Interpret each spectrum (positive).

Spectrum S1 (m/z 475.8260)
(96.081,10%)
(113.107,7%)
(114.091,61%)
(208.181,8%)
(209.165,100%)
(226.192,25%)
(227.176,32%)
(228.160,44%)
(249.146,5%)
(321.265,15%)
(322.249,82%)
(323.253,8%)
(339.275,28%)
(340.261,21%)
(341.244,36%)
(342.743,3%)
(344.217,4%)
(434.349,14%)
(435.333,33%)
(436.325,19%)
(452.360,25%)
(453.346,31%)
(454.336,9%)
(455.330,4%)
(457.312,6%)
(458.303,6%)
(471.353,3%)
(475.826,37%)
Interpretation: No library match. No confident formula. Small ions: 114.091 C6H12NO+, 113.107 C6H13N2+, 96.081 C6H10N+. RT 3.7 min.

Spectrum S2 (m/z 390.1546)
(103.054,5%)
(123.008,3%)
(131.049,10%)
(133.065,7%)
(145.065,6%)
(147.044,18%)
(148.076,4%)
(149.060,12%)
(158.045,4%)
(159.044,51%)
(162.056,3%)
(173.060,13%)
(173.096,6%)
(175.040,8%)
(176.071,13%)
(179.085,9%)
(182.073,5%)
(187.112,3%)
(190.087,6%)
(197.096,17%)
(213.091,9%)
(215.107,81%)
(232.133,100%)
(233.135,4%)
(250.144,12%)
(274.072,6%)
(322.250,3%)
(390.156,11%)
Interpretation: [M+H]+ of C20H23NO7; a weak lead is AI-77-F, CC(C)CC(NC(=O)C(O)C1C=CC(=O)O1)C1Cc2cccc(O)c2C(=O)O1 or something close to it. (p = 0.52). RT 4.1 min.
Fragment ions: 390.156: C20H24NO7+ precursor | 274.072: C14H12NO5+ | 250.144: C14H20NO3+ | 232.133: C14H18NO2+ | 215.107: C14H15O2+ | 213.091: C14H13O2+ | 197.096: C14H13O+ | 190.087: C11H12NO2+ | 179.085: C14H11+ | 176.071: C10H10NO2+ | 175.040: C10H7O3+ | 173.096: C12H13O+ | 173.060: C11H9O2+ | 159.044: C10H7O2+ | 158.045: C6H8NO4+ | 149.060: C9H9O2+ | 147.044: C9H7O2+ | 145.065: C10H9O+ | 133.065: C9H9O+ | 131.049: C9H7O+ | 103.054: C8H7+
Candidates for C20H23NO7 [M+H]+, with the chance of each: AI-77-F, CC(C)CC(NC(=O)C(O)C1C=CC(=O)O1)C1Cc2cccc(O)c2C(=O)O1 (27%) | something else (73%)

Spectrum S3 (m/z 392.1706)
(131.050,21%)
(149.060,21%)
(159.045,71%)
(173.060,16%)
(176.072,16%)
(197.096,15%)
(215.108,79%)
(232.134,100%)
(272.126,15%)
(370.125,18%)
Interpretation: [M+H]+ of C20H25NO7; a weak lead is Bacillcoumacin D, CC(C)CC(NC(=O)C(O)C1CCC(=O)O1)C1Cc2cccc(O)c2C(=O)O1 or something close to it. (p = 0.50). RT 5.1 min.
Fragment ions: 272.126: C13H20O6+• | 232.134: C14H18NO2+ | 215.108: C14H15O2+ | 197.096: C14H13O+ | 173.060: C11H9O2+ | 159.045: C10H7O2+ | 149.060: C9H9O2+ | 131.050: C9H7O+
Candidates for C20H25NO7 [M+H]+, with the chance of each: Bacillcoumacin D, CC(C)CC(NC(=O)C(O)C1CCC(=O)O1)C1Cc2cccc(O)c2C(=O)O1 (34%) | something else (66%)

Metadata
Source: Bacillus
Instrument: Waters Vion IMS QTof
Material: fermentation broth supernatant
Strain: Bacillus phylogenetic group B2
Extract: ethyl acetate
This injection: chromatography: Reversed phase; ACQUITY UPLC BEH C18 (50 x 2.1mm,1.7um)
Study: Metabolomics and Molecular Networking-Guided Screening of Bacillus-Derived Bioactive Compounds Against a Highly Lethal Vibrio Species
